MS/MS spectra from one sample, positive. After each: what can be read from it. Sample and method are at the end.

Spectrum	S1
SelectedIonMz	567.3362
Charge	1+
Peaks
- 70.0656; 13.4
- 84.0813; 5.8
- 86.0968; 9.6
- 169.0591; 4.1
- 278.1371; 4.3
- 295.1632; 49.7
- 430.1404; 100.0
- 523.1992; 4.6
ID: Ion formula C26H48N4NaO8+; adduct and structure open. Another ion of the same compound would help confirm this. Much of the strong signal is not assigned to this ion. RT 222 s.

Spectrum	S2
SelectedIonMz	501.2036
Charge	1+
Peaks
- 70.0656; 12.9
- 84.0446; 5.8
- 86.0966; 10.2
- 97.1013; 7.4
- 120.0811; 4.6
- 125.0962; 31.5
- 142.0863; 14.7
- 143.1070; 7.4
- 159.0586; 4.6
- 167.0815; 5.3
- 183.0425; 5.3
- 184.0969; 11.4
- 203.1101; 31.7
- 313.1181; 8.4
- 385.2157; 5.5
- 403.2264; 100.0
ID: Precursor loses H3PO4 to 403.2264. Small ions: 167.0815 C8H11N2O2+, 143.1070 C8H15O2+, 142.0863 C7H12NO2+, 125.0962 C8H13O+, 97.1013 C7H13+, 86.0966 C5H12N+, 84.0446 C4H6NO+, 70.0656 C4H8N+. RT 223 s.

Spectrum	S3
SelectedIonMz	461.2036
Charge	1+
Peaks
- 57.0341; 9.3 (C3H5O+)
- 64.9227; 3.1
- 69.0339; 14.6 (C4H5O+)
- 70.0655; 21.6 (C4H8N+)
- 71.0131; 4.1 (C3H3O2+)
- 71.0693; 3.5
- 75.0443; 4.6 (C3H7O2+)
- 81.0336; 4.0 (C5H5O+)
- 84.0444; 4.9 (C4H6NO+)
- 84.0811; 7.3 (C5H10N+)
- 86.0965; 9.3 (C5H12N+)
- 99.0442; 11.5 (C5H7O2+)
- 120.0807; 8.9 (C8H10N+)
- 129.1029; 5.9 (C6H13N2O+)
- 175.1195; 15.8 (C6H15N4O2+)
- 176.1233; 8.4
- 243.0880; 45.4 (C12H11N4O2+)
- 244.0963; 4.2 (C14H14NO3+)
- 258.0764; 4.8 (C14H12NO4+)
- 263.1428; 4.0 (C19H19O+)
- 267.0879; 11.1 (C14H11N4O2+)
- 271.0829; 18.0 (C13H11N4O3+)
- 283.0832; 9.0 (C14H11N4O3+)
- 284.0911; 5.0 (C16H14NO4+)
- 285.1007; 6.9 (C16H15NO4+•)
- 294.1130; 8.4 (C18H16NO3+)
- 309.1354; 24.8 (C17H17N4O2+)
- 327.1455; 15.3 (C17H19N4O3+)
- 359.1363; 6.8 (C17H19N4O5+)
- 377.1471; 22.4
- 392.1354; 8.8
- 405.1396; 31.0 (C18H21N4O7+ (C4H8 lost))
- 417.7600; 3.9
- 418.1490; 18.1 (C19H22N4O7+•)
- 461.2034; 100.0 (C22H29N4O7+ (precursor))
ID: Ion formula probably C22H29N4O7+. Confidence 0.88. RT 224 s.

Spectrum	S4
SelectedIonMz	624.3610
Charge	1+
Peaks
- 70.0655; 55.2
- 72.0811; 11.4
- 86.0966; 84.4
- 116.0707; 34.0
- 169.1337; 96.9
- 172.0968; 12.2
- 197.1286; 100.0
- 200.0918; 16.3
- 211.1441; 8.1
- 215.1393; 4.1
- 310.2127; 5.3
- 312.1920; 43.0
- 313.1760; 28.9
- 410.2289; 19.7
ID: Candidate ion formulas, none certain: C30H50N5O9+ (score 0.51, explains 100%). If right, neutral C30H49N5O9, [M+H]+. Under C30H50N5O9+: main product ions: 410.2289 C20H32N3O6+, 313.1760 C15H25N2O5+, 312.1920 C15H26N3O4+, 310.2127 C16H28N3O3+, 215.1393 C10H19N2O3+, 211.1441 C11H19N2O2+, 200.0918 C9H14NO4+, 197.1286 C10H17N2O2+, 172.0968 C8H14NO3+, 169.1337 C9H17N2O+, 116.0707 C5H10NO2+, 86.0966 C5H12N+, 72.0811 C4H10N+, 70.0655 C4H8N+. RT 226 s.

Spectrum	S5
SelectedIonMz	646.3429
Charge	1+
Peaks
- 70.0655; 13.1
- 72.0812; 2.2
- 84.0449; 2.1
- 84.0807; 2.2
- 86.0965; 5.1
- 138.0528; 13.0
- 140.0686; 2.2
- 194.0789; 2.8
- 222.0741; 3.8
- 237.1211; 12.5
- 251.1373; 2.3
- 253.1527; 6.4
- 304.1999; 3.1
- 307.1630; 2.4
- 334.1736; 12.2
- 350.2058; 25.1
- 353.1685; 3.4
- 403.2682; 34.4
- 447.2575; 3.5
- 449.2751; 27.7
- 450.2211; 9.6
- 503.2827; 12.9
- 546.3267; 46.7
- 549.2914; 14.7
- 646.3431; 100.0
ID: Small ions: 86.0965 C5H12N+, 70.0655 C4H8N+. RT 226 s.

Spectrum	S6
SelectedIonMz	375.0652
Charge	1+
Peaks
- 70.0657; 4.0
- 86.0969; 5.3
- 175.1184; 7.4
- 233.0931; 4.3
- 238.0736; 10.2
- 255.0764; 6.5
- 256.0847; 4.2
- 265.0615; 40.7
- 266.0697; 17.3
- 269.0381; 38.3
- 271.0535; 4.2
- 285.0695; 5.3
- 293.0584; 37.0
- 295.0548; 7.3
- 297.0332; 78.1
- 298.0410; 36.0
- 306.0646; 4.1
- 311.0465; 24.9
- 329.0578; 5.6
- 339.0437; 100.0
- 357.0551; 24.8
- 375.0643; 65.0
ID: Candidate ion formulas, none certain: C17H15N2O6S+ (score 0.44, explains 94%). Precursor loses H2O to 357.0551, 2 H2O to 339.0437. Small ions: 86.0969 C5H12N+. RT 229 s.

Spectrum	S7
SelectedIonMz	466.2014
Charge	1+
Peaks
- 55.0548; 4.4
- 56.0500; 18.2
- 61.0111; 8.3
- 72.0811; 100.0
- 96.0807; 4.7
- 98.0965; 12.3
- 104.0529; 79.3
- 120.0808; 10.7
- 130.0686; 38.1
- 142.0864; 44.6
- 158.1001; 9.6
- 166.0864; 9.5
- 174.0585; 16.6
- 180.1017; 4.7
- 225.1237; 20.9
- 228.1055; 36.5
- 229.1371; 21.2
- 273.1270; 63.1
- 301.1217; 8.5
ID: Candidate ion formulas, none certain: C22H32N3O6S+ (score 0.21, explains 100%). Small ions: 166.0864 C9H12NO2+, 142.0864 C7H12NO2+, 120.0808 C8H10N+, 98.0965 C6H12N+, 72.0811 C4H10N+, 56.0500 C3H6N+. RT 231 s.

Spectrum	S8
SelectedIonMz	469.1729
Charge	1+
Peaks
- 70.0656; 11.7 (C4H8N+)
- 72.0812; 9.7 (C4H10N+)
- 86.0967; 10.3 (C5H12N+)
- 91.8686; 5.2
- 106.0484; 4.3
- 110.0714; 78.6 (C5H8N3+)
- 120.0811; 5.0 (C8H10N+)
- 142.0865; 4.6 (C7H12NO2+)
- 156.0771; 100.0 (C6H10N3O2+)
- 182.0564; 11.3 (C7H8N3O3+)
- 221.1407; 4.2 (C11H17N4O+)
- 226.0508; 12.5 (C13H8NO3+)
- 242.1180; 9.8 (C15H16NO2+)
- 267.1458; 15.0 (C12H19N4O3+)
- 268.0963; 4.3 (C16H14NO3+)
- 286.1081; 38.7 (C16H16NO4+)
- 296.0912; 4.3 (C17H14NO4+)
- 302.1158; 20.4
- 314.1046; 5.9
- 328.2909; 4.2
- 329.1040; 8.5
- 330.1124; 4.9 (C21H16NO3+)
- 334.1063; 46.8 (C18H14N4O3+•)
- 347.1150; 10.8 (C19H15N4O3+)
- 348.1220; 82.4 (C19H16N4O3+•)
- 389.1614; 5.2 (C22H21N4O3+ (CH4O4 lost))
- 425.1805; 17.3
- 451.1432; 22.3
ID: Ion formula probably C23H25N4O7+. A better scan would help confirm this. Confidence 0.65. RT 233 s.

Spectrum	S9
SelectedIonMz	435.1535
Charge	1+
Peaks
- 70.0654; 7.7 (C4H8N+)
- 120.0809; 6.0 (C8H10N+)
- 141.0157; 10.4 (C4H6NaO4+)
- 142.0631; 8.0 (C8H9NNa+)
- 166.0868; 3.9 (C9H12NO2+)
- 188.0685; 39.6 (C9H11NNaO2+)
- 270.0739; 7.6 (C13H13NNaO4+)
- 288.0844; 92.8 (C13H15NNaO5+)
- 335.1371; 38.0 (C18H20N2NaO3+)
- 435.1531; 100.0 (C22H24N2NaO6+ (precursor))
ID: [M+Na]+ of C22H24N2O6; a weak lead is O=C(O)CCC(=O)NC(Cc1ccccc1)C(=O)NC(Cc1ccccc1)C(=O)O or something close to it. Class: Carboxylic acids and derivatives. Another ion of the same compound would help confirm this. Confidence 0.53. RT 233 s.

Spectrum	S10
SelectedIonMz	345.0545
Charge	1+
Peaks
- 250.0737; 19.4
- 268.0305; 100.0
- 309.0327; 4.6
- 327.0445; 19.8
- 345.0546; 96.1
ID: Candidate ion formulas, none certain: C16H13N2O5S+ (score 0.59, explains 78%). If right, neutral C16H12N2O5S, [M+H]+. Under C16H13N2O5S+: main product ions: 327.0445 C16H11N2O4S+, 309.0327 C16H9N2O3S+. Precursor loses H2O to 327.0445. RT 235 s.

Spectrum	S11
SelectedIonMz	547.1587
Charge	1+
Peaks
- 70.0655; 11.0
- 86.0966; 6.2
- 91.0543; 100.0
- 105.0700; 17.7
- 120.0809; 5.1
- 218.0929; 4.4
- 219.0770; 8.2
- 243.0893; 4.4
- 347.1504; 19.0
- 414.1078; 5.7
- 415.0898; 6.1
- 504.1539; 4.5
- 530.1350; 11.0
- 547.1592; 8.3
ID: Small ions: 120.0809 C8H10N+, 105.0700 C8H9+, 91.0543 C7H7+, 86.0966 C5H12N+, 70.0655 C4H8N+. RT 236 s.

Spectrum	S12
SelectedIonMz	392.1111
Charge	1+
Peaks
- 70.0656; 14.0 (C4H8N+)
- 71.0859; 5.2 (C5H11+)
- 84.0810; 7.8 (C5H10N+)
- 86.0967; 17.6 (C5H12N+)
- 102.0552; 5.8 (C4H8NO2+)
- 120.0811; 9.6 (C8H10N+)
- 149.0234; 24.8 (C8H5O3+)
- 150.0274; 10.1
- 181.0970; 5.7
- 243.0874; 47.2 (C11H15O6+)
- 245.0468; 7.8
- 326.9889; 5.4
- 341.0655; 6.1
- 346.1178; 8.2
- 346.1575; 6.8
- 348.1212; 100.0 (C19H19NNaO4+ (CO2 lost))
- 392.1119; 86.4 (C20H19NNaO6+ (precursor))
ID: Ion C20H19NNaO6+, likely [M+Na]+ of C20H19NO6; structure open. Another ion of the same compound would help confirm this. Confidence 0.79. RT 237 s.

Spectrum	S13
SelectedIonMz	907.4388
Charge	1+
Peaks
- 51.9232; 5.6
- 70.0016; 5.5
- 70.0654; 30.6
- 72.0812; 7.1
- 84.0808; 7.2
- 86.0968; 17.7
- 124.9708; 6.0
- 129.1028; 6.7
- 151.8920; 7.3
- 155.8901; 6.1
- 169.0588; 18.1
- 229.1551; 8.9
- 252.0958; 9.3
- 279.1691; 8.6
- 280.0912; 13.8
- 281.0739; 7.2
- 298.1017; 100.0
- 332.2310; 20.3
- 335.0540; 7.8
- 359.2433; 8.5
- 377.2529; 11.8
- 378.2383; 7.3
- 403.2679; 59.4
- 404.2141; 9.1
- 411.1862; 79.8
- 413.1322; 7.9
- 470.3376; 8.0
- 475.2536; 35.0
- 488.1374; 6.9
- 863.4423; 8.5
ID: Small ions: 129.1028 C6H13N2O+, 86.0968 C5H12N+, 84.0808 C5H10N+, 72.0812 C4H10N+, 70.0654 C4H8N+. RT 239 s.

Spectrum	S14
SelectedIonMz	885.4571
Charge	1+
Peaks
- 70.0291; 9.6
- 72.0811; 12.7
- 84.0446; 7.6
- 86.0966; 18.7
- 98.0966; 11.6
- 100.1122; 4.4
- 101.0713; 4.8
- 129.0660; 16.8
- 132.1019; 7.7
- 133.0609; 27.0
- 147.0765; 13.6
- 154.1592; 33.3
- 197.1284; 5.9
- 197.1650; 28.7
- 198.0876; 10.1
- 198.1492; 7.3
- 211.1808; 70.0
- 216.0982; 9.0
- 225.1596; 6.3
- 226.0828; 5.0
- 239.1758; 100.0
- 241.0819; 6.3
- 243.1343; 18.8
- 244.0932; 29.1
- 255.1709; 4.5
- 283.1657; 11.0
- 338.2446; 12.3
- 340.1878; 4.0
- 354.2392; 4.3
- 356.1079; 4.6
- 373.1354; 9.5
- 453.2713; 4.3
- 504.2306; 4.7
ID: Small ions: 154.1592 C10H20N+, 147.0765 C5H11N2O3+, 132.1019 C6H14NO2+, 129.0660 C5H9N2O2+, 98.0966 C6H12N+, 86.0966 C5H12N+, 84.0446 C4H6NO+, 72.0811 C4H10N+, 70.0291 C3H4NO+. RT 240 s.

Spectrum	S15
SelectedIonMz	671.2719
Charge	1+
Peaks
- 70.0656; 11.6 (C4H8N+)
- 84.0449; 4.4 (C4H6NO+)
- 86.0966; 9.3 (C5H12N+)
- 345.1825; 5.8
- 595.2562; 29.5 (C34H35N4O6+ (C2H4O3 lost))
- 609.2700; 4.7 (C35H37N4O6+ (CH2O3 lost))
- 654.2695; 100.0 (C36H38N4O8+•)
- 671.2754; 18.8 (C36H39N4O9+ (precursor))
ID: Ion formula probably C36H39N4O9+. Confidence 0.54. RT 243 s.

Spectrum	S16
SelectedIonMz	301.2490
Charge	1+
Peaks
- 84.0810; 100.0 (C5H10N+)
- 130.0864; 13.4 (C6H12NO2+)
- 147.1130; 6.4 (C6H15N2O2+)
- 238.2169; 16.4 (C15H28NO+ (CH5NO2 lost))
- 301.2490; 16.0 (C16H33N2O3+ (precursor))
ID: Tentatively Lys-C10:0, CCCCCCCCCC(=O)NC(CCCCN)C(=O)O (C16H32N2O3, [M+H]+). Confidence 0.51. RT 255 s.
Chance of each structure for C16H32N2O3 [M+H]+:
  Lys-C10:0, CCCCCCCCCC(=O)NC(CCCCN)C(=O)O: 0.51
  C10:0 N-Acyl Lysine, CCCCCCCCCC(=O)NCCCCC(N)C(=O)O: 0.04
  none of these: 0.45

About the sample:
Source given for the study: Bacteria
MS platform: Q Exactive
Preparation in this study: Methanol extraction of cultures; C18 reversed-phase UHPLC, Thermo Q Exactive, positive polarity data-dependent LC-MS/MS.
Strain: JB182
Study: Cheese culture extracts 20190516
Tags: cheese, bacteria, siderophore
Repository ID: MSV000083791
